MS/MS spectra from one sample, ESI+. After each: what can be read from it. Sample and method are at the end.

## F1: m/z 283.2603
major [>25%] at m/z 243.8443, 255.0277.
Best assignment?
Best ion formula, uncertain: C18H35O2+. This scan alone may not settle the call. Observed at 1.0 min.

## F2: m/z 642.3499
major [>25%] at m/z 157.0778, 226.1210 [C15H16NO+], 230.1204, 235.1210 [C16H15N2+], 247.1297, 268.1744, 300.1136, 318.9891, 355.1620, 382.2468, 472.0130, 472.2397, 473.2340, 640.3566.
moderate [5-25%] at m/z 183.1474 [C10H19N2O+], 209.0876 [C5H13N4O5+], 225.0870, 258.1134, 272.1667, 285.0616, 399.2282, 405.7211, 412.1741, 434.1270 [C13H20N7O10+], 455.2099, 474.2608, 513.4961, 526.2772.
What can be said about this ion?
Best ion formula, uncertain: C28H48N7O10+. This scan alone may not settle the call. (p = 0.63). Observed at 2.6 min.

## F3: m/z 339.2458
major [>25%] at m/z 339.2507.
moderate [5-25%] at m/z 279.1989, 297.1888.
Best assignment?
Ion formula C18H36NaO4+; adduct and structure open. Another ion of the same compound would help confirm this. Observed at 6.8 min.

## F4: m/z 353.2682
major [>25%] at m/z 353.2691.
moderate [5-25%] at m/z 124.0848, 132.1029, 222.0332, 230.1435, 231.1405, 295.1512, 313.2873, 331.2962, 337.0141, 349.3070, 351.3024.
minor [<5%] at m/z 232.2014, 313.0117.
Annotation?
Best ion formula, uncertain: C19H38NaO4+. Another ion of the same compound would help confirm this. Observed at 7.2 min.

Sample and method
Source: Staphylococcus aureus
Mass spectrometer: maXis
Sample metadata: material: bacterial isolate extract; extract: ethyl acetate/methanol 50/50, SPE Oasis HLB; clinical group: atopic dermatitis
Dataset: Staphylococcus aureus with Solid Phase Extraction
